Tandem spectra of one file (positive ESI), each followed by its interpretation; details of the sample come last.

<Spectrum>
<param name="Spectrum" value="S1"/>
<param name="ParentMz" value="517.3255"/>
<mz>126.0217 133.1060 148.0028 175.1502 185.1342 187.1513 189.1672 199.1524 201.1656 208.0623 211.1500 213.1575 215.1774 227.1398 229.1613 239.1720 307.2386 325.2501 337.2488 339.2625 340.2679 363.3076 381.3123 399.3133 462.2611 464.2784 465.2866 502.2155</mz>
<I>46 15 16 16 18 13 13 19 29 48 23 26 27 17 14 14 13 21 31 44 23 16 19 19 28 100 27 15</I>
<label>"C2H8NO3S+" "" "" "C10H23S+" "C11H21S+" "C11H23S+" "C11H25S+" "" "C12H25S+" "C7H14NO4S+" "C13H23S+" "C11H21N2O2+" "C16H23+" "" "C13H25OS+" "" "" "C23H33O+ loss of C3H16N2O5S" "" "C19H35N2O3+ loss of C7H14O3S" "C20H38NOS+ loss of C6H11NO5" "" "C22H41N2O3+ loss of C4H8O3S" "" "" "C26H42NO4S+ loss of 2 H2O + NH3" "C26H43NO4S+•" ""</label>
</Spectrum>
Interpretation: Ion formula probably C26H49N2O6S+. This scan alone may not settle the call. It comes off at 288 s.

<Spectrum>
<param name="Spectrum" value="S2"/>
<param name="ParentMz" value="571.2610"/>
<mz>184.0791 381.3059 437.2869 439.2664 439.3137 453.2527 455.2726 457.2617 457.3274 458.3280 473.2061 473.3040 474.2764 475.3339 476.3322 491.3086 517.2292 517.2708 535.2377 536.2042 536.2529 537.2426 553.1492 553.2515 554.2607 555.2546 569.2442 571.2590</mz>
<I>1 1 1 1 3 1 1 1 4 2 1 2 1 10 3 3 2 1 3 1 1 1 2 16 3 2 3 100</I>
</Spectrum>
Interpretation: Ion formula probably C28H40N2NaO9+. It comes off at 289 s.

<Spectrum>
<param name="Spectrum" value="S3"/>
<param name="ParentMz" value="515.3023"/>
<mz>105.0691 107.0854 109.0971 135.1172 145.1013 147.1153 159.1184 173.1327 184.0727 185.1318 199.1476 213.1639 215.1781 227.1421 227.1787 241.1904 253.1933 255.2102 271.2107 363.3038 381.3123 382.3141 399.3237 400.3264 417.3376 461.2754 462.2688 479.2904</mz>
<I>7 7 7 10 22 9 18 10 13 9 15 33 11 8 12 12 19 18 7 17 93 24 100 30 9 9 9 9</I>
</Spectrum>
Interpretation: Composition C27H47O7S+; not identified further. Some main peaks are unassigned, so the spectrum may be mixed. It comes off at 291 s.

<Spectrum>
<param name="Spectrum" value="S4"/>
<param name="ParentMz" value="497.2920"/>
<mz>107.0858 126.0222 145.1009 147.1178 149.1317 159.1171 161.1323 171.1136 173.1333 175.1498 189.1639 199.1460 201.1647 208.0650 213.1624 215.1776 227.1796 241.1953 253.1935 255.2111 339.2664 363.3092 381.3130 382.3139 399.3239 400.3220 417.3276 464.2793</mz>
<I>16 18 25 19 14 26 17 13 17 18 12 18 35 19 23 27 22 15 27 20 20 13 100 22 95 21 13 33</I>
<label>"C8H11+" "" "C11H13+" "" "C11H17+" "C12H15+" "C12H17+" "" "" "C10H23S+" "C14H21+" "C15H19+" "C12H25S+" "" "C16H21+" "C16H23+" "C17H23+" "C18H25+" "C19H25+" "" "C24H35O+ loss of C3H10O5S" "" "" "" "C27H43O2+ loss of H2O4S" "" "" ""</label>
</Spectrum>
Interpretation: Composition C27H45O6S+; not identified further. Likely class: Steroids and steroid derivatives. It comes off at 291 s.

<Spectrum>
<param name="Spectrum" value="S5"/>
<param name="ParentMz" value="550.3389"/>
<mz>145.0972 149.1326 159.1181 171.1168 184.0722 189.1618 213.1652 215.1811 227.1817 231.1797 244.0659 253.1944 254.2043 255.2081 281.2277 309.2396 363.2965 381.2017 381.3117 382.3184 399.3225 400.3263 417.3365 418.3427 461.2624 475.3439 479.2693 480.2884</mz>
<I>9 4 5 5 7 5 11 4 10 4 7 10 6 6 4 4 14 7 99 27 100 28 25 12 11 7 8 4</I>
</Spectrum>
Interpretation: Composition C27H52NO8S+; not identified further. It comes off at 292 s.

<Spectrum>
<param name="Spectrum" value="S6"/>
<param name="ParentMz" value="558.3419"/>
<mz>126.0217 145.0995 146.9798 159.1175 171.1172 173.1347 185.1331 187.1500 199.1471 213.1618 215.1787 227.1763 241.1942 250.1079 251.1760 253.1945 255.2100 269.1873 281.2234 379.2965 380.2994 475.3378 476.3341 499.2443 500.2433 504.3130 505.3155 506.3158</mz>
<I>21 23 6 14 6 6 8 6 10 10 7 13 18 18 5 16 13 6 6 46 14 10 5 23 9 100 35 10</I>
<label>"C2H8NO3S+" "C11H13+" "" "" "C13H15+" "C10H21S+" "" "C11H23S+" "C15H19+" "C16H21+" "C16H23+" "" "C18H25+" "" "" "C19H25+" "C19H27+" "C19H25O+" "C21H29+" "C27H39O+ loss of C2H13NO6S" "" "C29H47O5+ loss of H5NO2S" "C28H46NO5+ loss of CH6O2S" "" "" "C29H46NO4S+ loss of 3 H2O" "" ""</label>
</Spectrum>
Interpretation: Likely formula C29H51NO7S ([M+H]+, ion C29H52NO7S+). Likely class: Steroids and steroid derivatives. This scan alone may not settle the call. It comes off at 295 s.
Structure candidates for C29H51NO7S [M+H]+, most likely first: CC(CCC(O)C(C)C(=O)NCCS(=O)(=O)O)C1CCC2C3C(O)CC4CC(O)CCC4(C)C3CCC12C (in silico): 0.15; other: 0.85

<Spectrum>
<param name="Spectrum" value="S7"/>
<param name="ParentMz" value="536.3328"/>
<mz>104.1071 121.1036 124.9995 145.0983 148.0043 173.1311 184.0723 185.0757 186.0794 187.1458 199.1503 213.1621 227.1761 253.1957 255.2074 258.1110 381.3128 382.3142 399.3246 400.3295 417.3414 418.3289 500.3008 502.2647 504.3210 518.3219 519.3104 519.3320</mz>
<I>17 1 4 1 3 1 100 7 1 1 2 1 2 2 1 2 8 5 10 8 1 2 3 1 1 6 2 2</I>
<label>"C5H14NO+" "" "" "" "" "" "C5H15NO4P+" "" "" "" "" "" "" "" "" "" "C20H46O4P+ loss of C6H5NO4" "" "" "" "" "" "" "" "" "C26H49NO7P+ loss of H2O" "" ""</label>
</Spectrum>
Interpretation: Probably PC 18:1, C26H50NO8P, as [M+H]+. It comes off at 297 s.

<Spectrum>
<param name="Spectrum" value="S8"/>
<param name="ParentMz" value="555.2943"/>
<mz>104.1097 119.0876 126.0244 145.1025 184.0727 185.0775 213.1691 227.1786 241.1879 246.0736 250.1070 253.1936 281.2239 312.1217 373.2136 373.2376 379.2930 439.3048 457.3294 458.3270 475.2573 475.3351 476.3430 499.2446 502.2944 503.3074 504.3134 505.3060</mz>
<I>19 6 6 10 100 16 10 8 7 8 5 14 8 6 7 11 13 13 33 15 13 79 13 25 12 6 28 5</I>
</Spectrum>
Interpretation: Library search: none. Formula: undetermined. Neutral losses: SO3 to 475.3351. It comes off at 299 s.

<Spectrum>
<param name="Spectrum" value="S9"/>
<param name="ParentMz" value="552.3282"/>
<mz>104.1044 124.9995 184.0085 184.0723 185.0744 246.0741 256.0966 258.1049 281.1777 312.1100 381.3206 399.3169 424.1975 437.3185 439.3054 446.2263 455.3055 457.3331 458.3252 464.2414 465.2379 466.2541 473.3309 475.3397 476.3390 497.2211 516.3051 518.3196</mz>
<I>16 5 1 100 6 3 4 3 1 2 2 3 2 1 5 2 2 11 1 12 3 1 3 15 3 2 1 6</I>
<label>"" "C2H6O4P+" "" "C5H15NO4P+" "" "" "" "" "" "" "" "" "" "" "C25H43O6+ loss of CH8NO3P" "" "" "" "" "C21H39NO8P+ loss of C5H12O" "" "" "" "" "" "" "" ""</label>
</Spectrum>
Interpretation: Ion formula probably C26H51NO9P+. Likely class: Glycerophospholipids. It comes off at 300 s.

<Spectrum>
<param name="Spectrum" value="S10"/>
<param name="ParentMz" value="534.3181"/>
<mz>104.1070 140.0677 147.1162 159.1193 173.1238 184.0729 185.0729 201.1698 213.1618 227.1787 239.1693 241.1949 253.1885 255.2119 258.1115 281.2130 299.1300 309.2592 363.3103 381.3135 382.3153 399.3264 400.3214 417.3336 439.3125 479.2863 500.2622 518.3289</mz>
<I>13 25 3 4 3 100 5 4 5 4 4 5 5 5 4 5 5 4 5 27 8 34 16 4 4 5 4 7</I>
<label>"C5H14NO+" "" "" "" "" "C5H15NO4P+" "" "" "C16H21+" "" "" "C18H25+" "" "" "" "" "" "" "C20H43O5+ loss of C6H6NO3P" "" "" "" "" "" "" "" "" ""</label>
</Spectrum>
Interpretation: Ion formula probably C26H49NO8P+. Likely class: Glycerophospholipids. It comes off at 304 s.

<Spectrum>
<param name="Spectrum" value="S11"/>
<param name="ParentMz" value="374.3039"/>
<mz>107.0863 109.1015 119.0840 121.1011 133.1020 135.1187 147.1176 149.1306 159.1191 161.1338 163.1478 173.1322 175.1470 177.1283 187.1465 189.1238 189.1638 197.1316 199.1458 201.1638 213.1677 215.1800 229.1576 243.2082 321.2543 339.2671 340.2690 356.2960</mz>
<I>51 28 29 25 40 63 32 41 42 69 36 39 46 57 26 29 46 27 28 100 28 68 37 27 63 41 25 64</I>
<label>"" "C8H13+" "C9H11+" "C9H13+" "" "" "" "C11H17+" "" "" "C12H19+" "C13H17+" "C13H19+ loss of C11H21NO2" "" "C14H19+ loss of C10H21NO2" "" "C14H21+ loss of C10H19NO2" "C15H17+ loss of C9H23NO2" "C15H19+ loss of C9H21NO2" "C15H21+ loss of C9H19NO2" "" "C16H23+ loss of C8H17NO2" "C16H21O+ loss of C8H19NO" "C18H27+ loss of C6H13NO2" "C24H33+ loss of 2 H2O + NH3" "C24H35O+ loss of H2O + NH3" "" ""</label>
</Spectrum>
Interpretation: Ion formula probably C24H40NO2+. It comes off at 305 s.
Structure candidates, most likely first: CC(CCC(N)=O)C1CCC2C3CC=C4CC(O)CCC4(C)C3CCC12C as [M+H]+: 0.18; CC(CCC(N)=O)C1CCC2C3C(O)CC4CC(O)CCC4(C)C3CCC12C as [M+H-H2O]+: 0.05; CC(CCC(N)=O)C1CCC2C3CC(O)C4CC(O)CCC4(C)C3CCC12C as [M+H-H2O]+ (in silico): 0.04; other: 0.73

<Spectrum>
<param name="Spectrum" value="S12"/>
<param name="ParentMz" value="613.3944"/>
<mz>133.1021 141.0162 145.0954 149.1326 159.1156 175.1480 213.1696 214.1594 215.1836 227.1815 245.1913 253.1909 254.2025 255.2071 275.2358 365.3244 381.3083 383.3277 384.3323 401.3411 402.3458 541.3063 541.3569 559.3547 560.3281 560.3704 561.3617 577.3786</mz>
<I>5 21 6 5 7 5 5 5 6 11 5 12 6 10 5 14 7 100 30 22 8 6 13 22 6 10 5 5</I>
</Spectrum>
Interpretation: Ion formula probably C33H57O10+. This scan alone may not settle the call. It comes off at 313 s.

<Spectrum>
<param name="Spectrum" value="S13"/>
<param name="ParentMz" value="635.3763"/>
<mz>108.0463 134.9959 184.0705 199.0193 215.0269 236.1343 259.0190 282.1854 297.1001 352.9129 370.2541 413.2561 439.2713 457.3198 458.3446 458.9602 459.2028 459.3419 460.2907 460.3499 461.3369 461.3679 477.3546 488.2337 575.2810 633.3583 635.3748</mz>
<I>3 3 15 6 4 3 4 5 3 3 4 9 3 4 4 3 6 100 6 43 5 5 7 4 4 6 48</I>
<label>"" "" "" "C6H8NaO6+" "" "" "" "" "" "" "" "" "" "" "" "" "" "C27H48NaO4+ loss of C6H8O6" "" "" "" "" "" "" "" "" "C33H56NaO10+ (precursor)"</label>
</Spectrum>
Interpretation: Likely formula C33H56O10 ([M+Na]+, ion C33H56NaO10+). Likely class: Steroids and steroid derivatives. It comes off at 314 s.
Structure candidates for C33H56O10 [M+Na]+, most likely first: cholestane-3,7,12,25-tetrol-3-glucuronide, CC(CCCC(C)(C)O)C1CCC2C3C(O)CC4CC(OC5OC(C(=O)O)C(O)C(O)C5O)CCC4(C)C3CC(O)C12C: 0.17; CC(C)CC(CC(C)C1CCC2C3C(O)CC4CC(O)CCC4(C)C3CC(O)C12C)OC1OC(C(=O)O)C(O)C(O)C1O: 0.03; other: 0.80

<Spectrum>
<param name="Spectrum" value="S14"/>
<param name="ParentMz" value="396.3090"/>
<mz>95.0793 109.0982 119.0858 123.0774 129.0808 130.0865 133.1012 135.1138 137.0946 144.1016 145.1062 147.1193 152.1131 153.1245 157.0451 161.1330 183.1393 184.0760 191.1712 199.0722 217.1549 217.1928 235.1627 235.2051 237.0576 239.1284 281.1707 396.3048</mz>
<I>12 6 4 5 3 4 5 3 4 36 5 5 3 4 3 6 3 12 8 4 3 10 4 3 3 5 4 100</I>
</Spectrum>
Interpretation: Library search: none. Formula: undetermined. Fragments with one fitting formula: 133.1012 C10H13+, 130.0865 C6H12NO2+, 119.0858 C9H11+. It comes off at 322 s.

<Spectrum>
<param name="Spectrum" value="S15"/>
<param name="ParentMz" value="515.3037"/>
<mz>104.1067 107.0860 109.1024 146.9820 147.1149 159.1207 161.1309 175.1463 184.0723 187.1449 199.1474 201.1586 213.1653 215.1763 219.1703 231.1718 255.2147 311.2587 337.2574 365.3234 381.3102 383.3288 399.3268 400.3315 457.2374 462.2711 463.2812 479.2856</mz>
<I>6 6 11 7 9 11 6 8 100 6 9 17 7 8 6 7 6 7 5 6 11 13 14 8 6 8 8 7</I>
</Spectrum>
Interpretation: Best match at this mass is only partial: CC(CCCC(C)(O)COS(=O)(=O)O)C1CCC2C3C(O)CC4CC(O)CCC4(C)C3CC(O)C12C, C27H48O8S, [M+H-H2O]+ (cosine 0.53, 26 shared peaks). Formula: undetermined. Fragments with one fitting formula: 107.0860 C8H11+, 104.1067 C5H14NO+. It comes off at 327 s.

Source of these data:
Source given for the study: animalia
Instrument: maXis
Preparation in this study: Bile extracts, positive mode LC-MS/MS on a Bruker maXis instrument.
Method: positive mode LC-MS/MS, maXis
Material: bile
Project: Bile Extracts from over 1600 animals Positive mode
Tags: Bile Acids, Animals, Bile Salts
